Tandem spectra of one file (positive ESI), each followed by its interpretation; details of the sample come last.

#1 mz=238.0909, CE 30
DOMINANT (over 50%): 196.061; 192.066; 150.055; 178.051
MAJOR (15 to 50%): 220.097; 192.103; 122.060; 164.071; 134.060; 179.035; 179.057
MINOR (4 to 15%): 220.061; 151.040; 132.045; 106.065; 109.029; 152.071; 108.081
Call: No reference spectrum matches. Formula: undetermined. By mass alone: 150.055 C8H8NO2+, 132.045 C8H6NO+, 122.060 C7H8NO+, 109.029 C6H5O2+, 108.081 C7H10N+, 106.065 C7H8N+.

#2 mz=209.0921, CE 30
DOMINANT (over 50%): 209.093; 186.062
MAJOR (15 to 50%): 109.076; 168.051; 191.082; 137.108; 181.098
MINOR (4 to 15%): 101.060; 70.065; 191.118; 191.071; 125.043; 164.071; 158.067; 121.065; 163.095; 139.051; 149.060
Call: Ion C10H13N2O3+, likely [M+H]+ of C10H12N2O3; structure open. Estimated probability 0.83.
Peaks:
- 70.065 = C4H8N+ loss of C6H5NO3
- 101.060 = C5H9O2+ loss of C5H4N2O
- 109.076 = C6H9N2+ loss of C4H4O3
- 121.065 = C8H9O+ loss of C2H4N2O2
- 137.108 = C8H13N2+ loss of C2O3
- 139.051 = C6H7N2O2+ loss of C4H6O
- 149.060 = C9H9O2+ loss of CH4N2O
- 164.071 = C9H10NO2+ loss of CH3NO
- 181.098 = C9H13N2O2+ loss of CO
- 191.082 = C10H11N2O2+ loss of H2O
- 209.093 = C10H13N2O3+ precursor

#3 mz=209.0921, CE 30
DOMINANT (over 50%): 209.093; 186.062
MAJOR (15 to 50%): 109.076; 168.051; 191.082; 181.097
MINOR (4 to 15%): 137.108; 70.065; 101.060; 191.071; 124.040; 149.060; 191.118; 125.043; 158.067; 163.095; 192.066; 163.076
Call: Ion C10H13N2O3+, likely [M+H]+ of C10H12N2O3; structure open.

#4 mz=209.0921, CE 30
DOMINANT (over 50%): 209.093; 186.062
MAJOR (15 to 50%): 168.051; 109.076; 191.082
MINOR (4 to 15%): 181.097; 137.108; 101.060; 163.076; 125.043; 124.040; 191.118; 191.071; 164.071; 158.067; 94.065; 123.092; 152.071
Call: Ion C10H13N2O3+, likely [M+H]+ of C10H12N2O3; structure open.

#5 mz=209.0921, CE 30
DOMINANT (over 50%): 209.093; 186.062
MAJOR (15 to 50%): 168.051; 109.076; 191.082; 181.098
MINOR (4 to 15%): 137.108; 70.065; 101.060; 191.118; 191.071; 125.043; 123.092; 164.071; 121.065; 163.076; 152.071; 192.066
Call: Ion C10H13N2O3+, likely [M+H]+ of C10H12N2O3; structure open.

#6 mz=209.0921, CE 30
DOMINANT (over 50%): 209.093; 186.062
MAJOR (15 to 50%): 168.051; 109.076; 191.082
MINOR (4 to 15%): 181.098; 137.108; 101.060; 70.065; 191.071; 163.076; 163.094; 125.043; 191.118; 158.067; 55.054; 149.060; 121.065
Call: Ion C10H13N2O3+, likely [M+H]+ of C10H12N2O3; structure open.

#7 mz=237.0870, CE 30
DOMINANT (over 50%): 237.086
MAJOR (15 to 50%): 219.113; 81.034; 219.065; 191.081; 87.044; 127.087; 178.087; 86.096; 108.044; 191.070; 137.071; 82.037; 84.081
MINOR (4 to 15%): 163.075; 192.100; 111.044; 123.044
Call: Ion formula probably C11H13N2O4+. This spectrum alone may not be enough to confirm it. Estimated probability 0.58.
Peaks:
- 81.034 = C5H5O+ loss of C6H8N2O3
- 84.081 = C5H10N+ loss of C6H3NO4
- 87.044 = C4H7O2+ loss of C7H6N2O2
- 108.044 = C6H6NO+ loss of C5H7NO3
- 111.044 = C6H7O2+ loss of C5H6N2O2
- 123.044 = C7H7O2+ loss of C4H6N2O2
- 137.071 = C7H9N2O+ loss of C4H4O3
- 178.087 = C10H12NO2+ loss of CHNO2
- 237.086 = C11H13N2O4+ precursor

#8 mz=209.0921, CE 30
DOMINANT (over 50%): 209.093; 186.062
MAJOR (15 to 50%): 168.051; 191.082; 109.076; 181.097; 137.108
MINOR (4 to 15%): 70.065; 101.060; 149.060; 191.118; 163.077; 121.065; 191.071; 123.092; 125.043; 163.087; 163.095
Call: Ion C10H13N2O3+, likely [M+H]+ of C10H12N2O3; structure open.

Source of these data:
Instrument: Thermo Orbitrap Exploris 480
Clinical group: healthy control
Extract: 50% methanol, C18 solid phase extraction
Material: feces
This injection: sample source: Fecal sample; condition: Control; chromatography: Reversed phase; CORTECS UPLC T3 (50 x 2.1mm, 1.6um)
Data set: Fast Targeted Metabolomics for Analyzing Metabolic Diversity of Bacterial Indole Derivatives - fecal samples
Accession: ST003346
